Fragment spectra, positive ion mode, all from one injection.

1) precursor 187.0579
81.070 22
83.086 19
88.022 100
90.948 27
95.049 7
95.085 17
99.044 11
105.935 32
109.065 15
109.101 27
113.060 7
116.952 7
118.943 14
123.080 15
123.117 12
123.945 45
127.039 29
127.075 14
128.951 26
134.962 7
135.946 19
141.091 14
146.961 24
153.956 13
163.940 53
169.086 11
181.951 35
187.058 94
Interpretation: Ion formula probably C6H12NaO5+. This scan alone may not settle the call. Much of the strong signal is not assigned to this ion. Retention time: 0.9 min.

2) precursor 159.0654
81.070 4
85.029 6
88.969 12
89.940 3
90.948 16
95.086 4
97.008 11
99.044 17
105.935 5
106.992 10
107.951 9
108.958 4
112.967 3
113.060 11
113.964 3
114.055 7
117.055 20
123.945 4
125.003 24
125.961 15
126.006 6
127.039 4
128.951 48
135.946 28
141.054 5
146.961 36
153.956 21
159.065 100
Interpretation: Composition C7H11O4+; not identified further. Possibly formed in the source. Much of the strong signal is not assigned to this ion. Retention time: 0.9 min.

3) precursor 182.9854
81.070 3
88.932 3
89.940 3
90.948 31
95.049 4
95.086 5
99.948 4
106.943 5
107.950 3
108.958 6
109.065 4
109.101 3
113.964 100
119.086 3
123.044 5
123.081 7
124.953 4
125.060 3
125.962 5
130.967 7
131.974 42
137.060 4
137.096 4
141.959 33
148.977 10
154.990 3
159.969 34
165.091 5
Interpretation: Likely inorganic or metal-containing ion. This scan alone may not settle the call. Retention time: 0.9 min.

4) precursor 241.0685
79.055 11 C6H7+ (loss of C3H7NaO6)
93.070 23 C7H9+ (loss of C2H5NaO6)
95.086 25 C7H11+ (loss of C2H3NaO6)
99.044 11 C5H7O2+ (loss of C4H7NaO4)
105.070 11 C8H9+ (loss of CH5NaO6)
107.085 27
109.065 10 C7H9O+ (loss of C2H5NaO5)
121.065 12 C8H9O+ (loss of CH5NaO5)
121.101 15
125.060 11 C7H9O2+ (loss of C2H5NaO4)
135.080 30
139.076 24 C8H11O2+ (loss of CH3NaO4)
149.096 10
159.065 36 C7H11O4+ (loss of C2H3NaO2)
159.080 10
163.075 28
167.070 12 C9H11O3+ (loss of H3NaO3)
177.091 28
181.048 100 C7H10NaO4+ (loss of C2H4O2)
181.085 43
195.102 30
196.126 53
205.086 11
205.123 10
209.080 15
223.096 24
223.133 9
241.069 88 C9H14NaO6+ precursor
Interpretation: Tentatively triacetin, CC(=O)OCC(COC(C)=O)OC(C)=O (C9H14O6, [M+Na]+). This scan alone may not settle the call. Retention time: 1.0 min.
Ranked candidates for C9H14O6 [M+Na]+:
- triacetin, CC(=O)OCC(COC(C)=O)OC(C)=O 0.52
- other 0.48

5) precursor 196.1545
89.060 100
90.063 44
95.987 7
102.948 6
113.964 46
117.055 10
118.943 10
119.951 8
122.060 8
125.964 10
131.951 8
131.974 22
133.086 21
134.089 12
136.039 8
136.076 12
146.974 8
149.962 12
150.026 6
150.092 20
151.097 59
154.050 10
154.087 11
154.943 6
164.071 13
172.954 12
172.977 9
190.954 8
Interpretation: Ion formula probably C8H22NO4+. Retention time: 1.0 min.

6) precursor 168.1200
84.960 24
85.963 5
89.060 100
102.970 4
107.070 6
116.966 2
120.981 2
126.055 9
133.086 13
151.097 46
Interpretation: No formula scored well. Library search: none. Retention time: 1.1 min.

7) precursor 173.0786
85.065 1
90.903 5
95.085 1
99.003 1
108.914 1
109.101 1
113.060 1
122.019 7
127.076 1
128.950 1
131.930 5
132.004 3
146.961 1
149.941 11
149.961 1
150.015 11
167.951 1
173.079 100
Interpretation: Ion formula probably C6H14NaO4+. This scan alone may not settle the call. Retention time: 1.1 min.

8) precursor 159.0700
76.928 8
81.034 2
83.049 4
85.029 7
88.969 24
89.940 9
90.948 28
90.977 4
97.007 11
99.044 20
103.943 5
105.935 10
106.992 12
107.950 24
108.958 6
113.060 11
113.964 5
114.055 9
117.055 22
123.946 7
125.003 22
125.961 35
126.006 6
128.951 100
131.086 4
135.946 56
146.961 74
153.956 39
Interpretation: Likely inorganic or metal-containing ion. This scan alone may not settle the call. Retention time: 1.2 min.

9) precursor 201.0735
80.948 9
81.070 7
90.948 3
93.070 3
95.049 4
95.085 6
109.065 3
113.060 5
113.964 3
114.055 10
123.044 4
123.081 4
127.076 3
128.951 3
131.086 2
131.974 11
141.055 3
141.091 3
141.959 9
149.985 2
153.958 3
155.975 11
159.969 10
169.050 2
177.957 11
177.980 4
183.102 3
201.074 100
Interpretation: Ion formula probably C7H14NaO5+. This scan alone may not settle the call. Retention time: 1.3 min.

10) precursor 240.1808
89.060 55 C4H9O2+ (loss of C6H17NO3)
107.070 6 C4H11O3+ (loss of C6H15NO2)
133.086 31
151.097 5 C6H15O4+ (loss of C4H11NO)
177.112 7
195.123 100 C8H19O5+ (loss of C2H7N)
Interpretation: [M+NH4]+ of C10H22O5, probably 3,6,9,12-Tetraoxatetradecan-1-ol, CCOCCOCCOCCOCCO. Retention time: 1.4 min.
Ranked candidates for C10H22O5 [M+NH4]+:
- 3,6,9,12-Tetraoxatetradecan-1-ol, CCOCCOCCOCCOCCO 0.73
- other 0.27

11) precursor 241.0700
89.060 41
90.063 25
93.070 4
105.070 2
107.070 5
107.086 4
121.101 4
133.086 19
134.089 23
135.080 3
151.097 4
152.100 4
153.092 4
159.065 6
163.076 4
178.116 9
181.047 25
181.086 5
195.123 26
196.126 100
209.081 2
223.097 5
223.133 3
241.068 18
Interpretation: Low-mass fragments fit 159.065 C7H11O4+, 89.060 C4H9O2+. No formula scored well. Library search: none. Retention time: 1.6 min.

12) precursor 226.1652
84.960 4
87.044 6 C4H7O2+ (loss of C5H17NO3)
89.060 68 C4H9O2+ (loss of C5H15NO3)
103.039 5 C4H7O3+ (loss of C5H17NO2)
107.070 7 C4H11O3+ (loss of C5H13NO2)
133.086 45
143.997 2
151.097 9 C6H15O4+ (loss of C3H9NO)
162.008 6
163.097 6 C7H15O4+ (loss of C2H9NO)
177.113 10
184.970 22
195.123 100 C8H19O5+ (loss of CH5N)
Interpretation: Tentatively COCCOCCOCCOCCO (C9H20O5, [M+NH4]+). Retention time: 1.7 min.
Ranked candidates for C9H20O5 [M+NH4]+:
- COCCOCCOCCOCCO 0.68
- other 0.32

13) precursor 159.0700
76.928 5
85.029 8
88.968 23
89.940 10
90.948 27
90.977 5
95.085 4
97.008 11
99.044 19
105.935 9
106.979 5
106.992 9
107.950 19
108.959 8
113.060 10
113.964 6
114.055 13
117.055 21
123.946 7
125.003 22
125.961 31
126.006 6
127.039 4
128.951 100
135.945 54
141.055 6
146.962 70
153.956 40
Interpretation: Likely inorganic or metal-containing ion. This scan alone may not settle the call. Retention time: 1.8 min.

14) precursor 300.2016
87.044 100 C4H7O2+
89.060 3
131.071 30 C6H11O3+ (loss of C6H19NO4)
219.123 43 C10H19O5+ (loss of C2H11NO2)
237.134 13 C10H21O6+ (loss of C2H9NO)
282.192 2
Interpretation: Tentatively Hexaethylene glycol, OCCOCCOCCOCCOCCOCCO (C12H26O7, [M+NH4]+). Retention time: 2.1 min.
Ranked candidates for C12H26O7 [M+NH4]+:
- Hexaethylene glycol, OCCOCCOCCOCCOCCOCCO 0.61
- other 0.39

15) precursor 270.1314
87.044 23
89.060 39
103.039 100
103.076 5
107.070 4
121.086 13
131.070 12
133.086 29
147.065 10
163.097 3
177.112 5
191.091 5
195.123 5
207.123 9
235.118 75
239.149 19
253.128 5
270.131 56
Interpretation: Low-mass fragments fit 147.065 C6H11O4+, 131.070 C6H11O3+, 121.086 C5H13O3+, 103.076 C5H11O2+, 103.039 C4H7O3+, 89.060 C4H9O2+, 87.044 C4H7O2+. Ranked ion formulas (unconfirmed): C11H21NNaO5+ (score 0.18, explains 90%). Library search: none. Retention time: 2.3 min.

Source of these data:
Source given for the study: environmental samples
Instrument: Q Exactive
Preparation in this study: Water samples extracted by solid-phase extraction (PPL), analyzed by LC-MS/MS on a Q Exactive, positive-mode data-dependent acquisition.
Extract: solid-phase extraction (PPL)
Material: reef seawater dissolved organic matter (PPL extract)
Setting: coral reef, Moorea
Project: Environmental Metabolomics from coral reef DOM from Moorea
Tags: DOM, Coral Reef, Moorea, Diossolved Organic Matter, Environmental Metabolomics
